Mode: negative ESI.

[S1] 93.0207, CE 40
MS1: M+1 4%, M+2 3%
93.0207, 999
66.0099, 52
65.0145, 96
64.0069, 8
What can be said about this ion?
Likely formula C3H2N4 ([M-H]-, ion C3HN4-). Observed at 8.9 min.

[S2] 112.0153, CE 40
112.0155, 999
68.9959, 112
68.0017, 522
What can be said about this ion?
Likely formula C3H3N3O2 ([M-H]-, ion C3H2N3O2-). (p = 0.83) The spectrum may be mixed. Observed at 9.0 min.
Peak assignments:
68.0017 C2N2O-•
112.0155 C3H2N3O2- precursor

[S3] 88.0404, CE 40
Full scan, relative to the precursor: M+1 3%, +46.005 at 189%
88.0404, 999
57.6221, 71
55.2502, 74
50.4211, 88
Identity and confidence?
Best ion formula, uncertain: C3H6NO2-. This scan alone may not settle the call. Observed at 9.0 min.

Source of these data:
Acquired on: Thermo Orbitrap Exploris 120
Run type: pooled QC
Run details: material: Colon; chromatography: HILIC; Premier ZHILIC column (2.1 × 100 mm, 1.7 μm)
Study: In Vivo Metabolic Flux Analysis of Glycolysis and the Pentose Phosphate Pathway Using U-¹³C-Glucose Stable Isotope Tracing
